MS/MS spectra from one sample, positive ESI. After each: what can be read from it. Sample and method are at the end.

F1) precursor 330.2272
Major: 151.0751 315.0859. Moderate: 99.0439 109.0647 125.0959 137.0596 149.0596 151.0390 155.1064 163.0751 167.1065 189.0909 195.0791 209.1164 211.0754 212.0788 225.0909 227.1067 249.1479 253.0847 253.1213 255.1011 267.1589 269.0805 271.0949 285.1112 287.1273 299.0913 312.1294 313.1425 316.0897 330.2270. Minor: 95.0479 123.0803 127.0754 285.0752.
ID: C17H32NO5+; most likely C17H28O5 as [M+NH4]+. No structure assigned. Some main peaks are unassigned, so the spectrum may be mixed. Observed at 3.6 min.

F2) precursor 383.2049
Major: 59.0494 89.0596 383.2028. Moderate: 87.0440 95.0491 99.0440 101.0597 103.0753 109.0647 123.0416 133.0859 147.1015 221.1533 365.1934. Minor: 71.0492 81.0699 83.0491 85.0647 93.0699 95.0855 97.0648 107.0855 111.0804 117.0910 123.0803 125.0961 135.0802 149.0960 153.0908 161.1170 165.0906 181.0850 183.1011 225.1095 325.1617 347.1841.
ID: Mass differences fit H2O to 365.1934, 2 H2O to 347.1841, C6H10O5 to 221.1533. Tentative formulas, best first: C20H31O7+ (score 0.64, explains 85%). If C20H31O7+: fragments: 347.1841 C20H27O5+, 221.1533 C14H21O2+, 183.1011 C10H15O3+, 181.0850 C10H13O3+, 165.0906 C10H13O2+, 161.1170 C8H17O3+, 153.0908 C9H13O2+, 149.0960 C10H13O+, 147.1015 C7H15O3+, 135.0802 C9H11O+, 133.0859 C6H13O3+, 123.0803 C8H11O+, 117.0910 C6H13O2+, 111.0804 C7H11O+, 109.0647 C7H9O+, 107.0855 C8H11+, 103.0753 C5H11O2+, 101.0597 C5H9O2+, 99.0440 C5H7O2+, 97.0648 C6H9O+, 95.0855 C7H11+, 95.0491 C6H7O+, 93.0699 C7H9+, 89.0596 C4H9O2+, 87.0440 C4H7O2+, 85.0647 C5H9O+, 83.0491 C5H7O+, 81.0699 C6H9+, 71.0492 C4H7O+, 59.0494 C3H7O+. Observed at 3.6 min.

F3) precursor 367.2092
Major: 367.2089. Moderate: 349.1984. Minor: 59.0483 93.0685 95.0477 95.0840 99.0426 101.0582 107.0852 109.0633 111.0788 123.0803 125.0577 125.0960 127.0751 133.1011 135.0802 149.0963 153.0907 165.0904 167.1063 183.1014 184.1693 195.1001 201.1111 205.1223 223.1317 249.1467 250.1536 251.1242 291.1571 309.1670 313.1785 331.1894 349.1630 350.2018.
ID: C18H32NaO6+; most likely C18H32O6 as [M+Na]+. No structure assigned. Observed at 3.6 min.
Chance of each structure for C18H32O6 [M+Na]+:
- delta14-9-PhytoF, CCC(O)C=CC(O)C1CC(O)C(CCCCCCCC(=O)O)O1: 9%
- delta10-13-PhytoF, CCC1OC(C(O)C=CC(O)CCCCCCCC(=O)O)CC1O: 5%
- FA 18:2+4O, CCC(O)C1CC(O)C(C=CC(O)CCCCCCCC(=O)O)O1: 4%
- delta14-10-PhytoF, CCC(O)C=CC1OC(C(O)CCCCCCCC(=O)O)CC1O: 3%
- other: 79%
Annotated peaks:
- 59.0483 C3H7O+
- 107.0852 C8H11+
- 109.0633 C5H10NaO+
- 111.0788 C5H12NaO+
- 123.0803 C8H11O+
- 125.0577 C5H10NaO2+
- 127.0751 C7H11O2+
- 133.1011 C10H13+
- 135.0802 C9H11O+
- 149.0963 C10H13O+
- 153.0907 C9H13O2+
- 165.0904 C10H13O2+
- 167.1063 C10H15O2+
- 183.1014 C10H15O3+
- 201.1111 C10H17O4+
- 223.1317 C13H19O3+
- 249.1467 C13H22NaO3+
- 251.1242 C12H20NaO4+
- 291.1571 C15H24NaO4+
- 309.1670 C15H26NaO5+
- 349.1984 C18H30NaO5+
- 367.2089 precursor

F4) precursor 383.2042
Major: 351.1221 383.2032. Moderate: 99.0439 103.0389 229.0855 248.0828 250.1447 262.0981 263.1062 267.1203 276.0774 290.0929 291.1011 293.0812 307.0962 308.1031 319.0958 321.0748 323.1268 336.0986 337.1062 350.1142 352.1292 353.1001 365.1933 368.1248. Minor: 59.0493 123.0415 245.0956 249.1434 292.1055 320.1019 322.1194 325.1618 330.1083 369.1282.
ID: Tentative composition C18H32NaO7+. This scan alone may not settle the call. Observed at 3.4 min.

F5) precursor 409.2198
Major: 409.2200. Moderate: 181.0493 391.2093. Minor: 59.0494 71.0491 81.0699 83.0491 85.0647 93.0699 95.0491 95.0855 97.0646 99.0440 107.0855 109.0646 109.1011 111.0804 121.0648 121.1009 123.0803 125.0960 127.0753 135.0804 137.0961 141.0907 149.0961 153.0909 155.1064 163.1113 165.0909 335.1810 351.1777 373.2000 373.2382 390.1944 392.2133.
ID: C20H34NaO7+; most likely C20H34O7 as [M+Na]+. No structure assigned. Observed at 3.7 min.
Annotated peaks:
- 59.0494 C3H7O+
- 71.0491 C4H7O+
- 81.0699 C6H9+
- 83.0491 C5H7O+
- 85.0647 C5H9O+
- 93.0699 C7H9+
- 95.0491 C6H7O+
- 95.0855 C7H11+
- 97.0646 C6H9O+
- 99.0440 C5H7O2+
- 107.0855 C8H11+
- 109.0646 C7H9O+
- 109.1011 C8H13+
- 111.0804 C7H11O+
- 121.0648 C8H9O+
- 121.1009 C9H13+
- 123.0803 C8H11O+
- 127.0753 C7H11O2+
- 135.0804 C9H11O+
- 137.0961 C9H13O+
- 141.0907 C8H13O2+
- 149.0961 C10H13O+
- 153.0909 C9H13O2+
- 155.1064 C9H15O2+
- 163.1113 C11H15O+
- 165.0909 C10H13O2+
- 181.0493 C9H9O4+
- 351.1777 C17H28NaO6+
- 391.2093 C20H32NaO6+
- 409.2200 precursor

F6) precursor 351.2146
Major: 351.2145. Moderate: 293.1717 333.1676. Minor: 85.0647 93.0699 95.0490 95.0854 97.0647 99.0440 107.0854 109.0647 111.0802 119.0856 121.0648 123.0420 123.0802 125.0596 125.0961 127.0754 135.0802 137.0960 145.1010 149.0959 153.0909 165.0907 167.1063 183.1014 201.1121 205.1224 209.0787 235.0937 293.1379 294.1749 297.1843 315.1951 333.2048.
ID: Tentative composition C18H32NaO5+. Observed at 3.7 min.
Annotated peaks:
- 85.0647 C5H9O+
- 93.0699 C7H9+
- 95.0490 C6H7O+
- 95.0854 C7H11+
- 97.0647 C6H9O+
- 99.0440 C5H7O2+
- 107.0854 C8H11+
- 109.0647 C7H9O+
- 111.0802 C7H11O+
- 119.0856 C9H11+
- 121.0648 C8H9O+
- 123.0420 C5H8NaO2+
- 123.0802 C8H11O+
- 125.0596 C7H9O2+
- 127.0754 C7H11O2+
- 135.0802 C9H11O+
- 137.0960 C9H13O+
- 145.1010 C11H13+
- 149.0959 C10H13O+
- 153.0909 C9H13O2+
- 165.0907 C10H13O2+
- 167.1063 C10H15O2+
- 183.1014 C10H15O3+
- 201.1121 C10H17O4+
- 209.0787 C9H14NaO4+
- 235.0937 C11H16NaO4+
- 293.1717 C15H26NaO4+
- 351.2145 precursor

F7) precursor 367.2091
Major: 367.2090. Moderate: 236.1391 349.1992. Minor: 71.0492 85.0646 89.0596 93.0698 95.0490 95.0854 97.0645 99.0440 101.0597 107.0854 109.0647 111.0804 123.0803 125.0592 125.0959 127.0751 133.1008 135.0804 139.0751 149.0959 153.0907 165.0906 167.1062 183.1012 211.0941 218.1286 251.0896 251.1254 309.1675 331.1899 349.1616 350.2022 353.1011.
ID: Tentatively delta14-9-PhytoF, CCC(O)C=CC(O)C1CC(O)C(CCCCCCCC(=O)O)O1 or a related isomer (C18H32O6, [M+Na]+). Observed at 3.5 min.
Chance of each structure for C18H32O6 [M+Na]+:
- delta14-9-PhytoF, CCC(O)C=CC(O)C1CC(O)C(CCCCCCCC(=O)O)O1: 13%
- delta10-13-PhytoF, CCC1OC(C(O)C=CC(O)CCCCCCCC(=O)O)CC1O: 6%
- delta14-10-PhytoF, CCC(O)C=CC1OC(C(O)CCCCCCCC(=O)O)CC1O: 6%
- FA 18:2+4O, CCC(O)C1CC(O)C(C=CC(O)CCCCCCCC(=O)O)O1: 6%
- CCC(O)C1CC(O)C(CC=CCC(O)CCCCCC(=O)O)O1: 5%
- other: 64%
Annotated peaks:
- 71.0492 C4H7O+
- 85.0646 C5H9O+
- 89.0596 C4H9O2+
- 93.0698 C7H9+
- 95.0490 C6H7O+
- 95.0854 C7H11+
- 97.0645 C6H9O+
- 99.0440 C5H7O2+
- 101.0597 C5H9O2+
- 107.0854 C8H11+
- 109.0647 C7H9O+
- 111.0804 C7H11O+
- 123.0803 C8H11O+
- 125.0592 C7H9O2+
- 127.0751 C7H11O2+
- 133.1008 C10H13+
- 135.0804 C9H11O+
- 139.0751 C8H11O2+
- 149.0959 C10H13O+
- 153.0907 C9H13O2+
- 165.0906 C10H13O2+
- 167.1062 C10H15O2+
- 183.1012 C10H15O3+
- 211.0941 C9H16NaO4+
- 251.0896 C11H16NaO5+
- 251.1254 C12H20NaO4+
- 309.1675 C15H26NaO5+
- 349.1992 C18H30NaO5+
- 367.2090 precursor

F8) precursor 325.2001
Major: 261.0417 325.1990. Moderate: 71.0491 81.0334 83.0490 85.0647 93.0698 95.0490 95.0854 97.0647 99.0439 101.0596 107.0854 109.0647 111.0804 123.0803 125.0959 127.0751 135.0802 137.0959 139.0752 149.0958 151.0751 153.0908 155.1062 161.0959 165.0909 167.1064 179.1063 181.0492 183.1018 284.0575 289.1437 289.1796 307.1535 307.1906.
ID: C18H29O5+; most likely C18H28O5 as [M+H]+. No structure assigned. This scan alone may not settle the call. Observed at 3.5 min.
Annotated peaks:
- 71.0491 C4H7O+
- 81.0334 C5H5O+
- 83.0490 C5H7O+
- 85.0647 C5H9O+
- 93.0698 C7H9+
- 95.0490 C6H7O+
- 95.0854 C7H11+
- 97.0647 C6H9O+
- 99.0439 C5H7O2+
- 101.0596 C5H9O2+
- 107.0854 C8H11+
- 109.0647 C7H9O+
- 111.0804 C7H11O+
- 123.0803 C8H11O+
- 127.0751 C7H11O2+
- 135.0802 C9H11O+
- 137.0959 C9H13O+
- 139.0752 C8H11O2+
- 149.0958 C10H13O+
- 151.0751 C9H11O2+
- 153.0908 C9H13O2+
- 155.1062 C9H15O2+
- 161.0959 C11H13O+
- 165.0909 C10H13O2+
- 167.1064 C10H15O2+
- 179.1063 C11H15O2+
- 181.0492 C9H9O4+
- 183.1018 C10H15O3+
- 289.1796 C18H25O3+
- 307.1906 C18H27O4+
- 325.1990 precursor

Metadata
Source given for the study: built environment
Acquired on: Q Exactive
Sample metadata: setting: teaching building; extract: 50% ethanol; method: C18 positive ESI Q Exactive Plus; surface location: buildingMap; material: plastic surface swab
Title: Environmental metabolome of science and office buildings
Keywords: built environment
MassIVE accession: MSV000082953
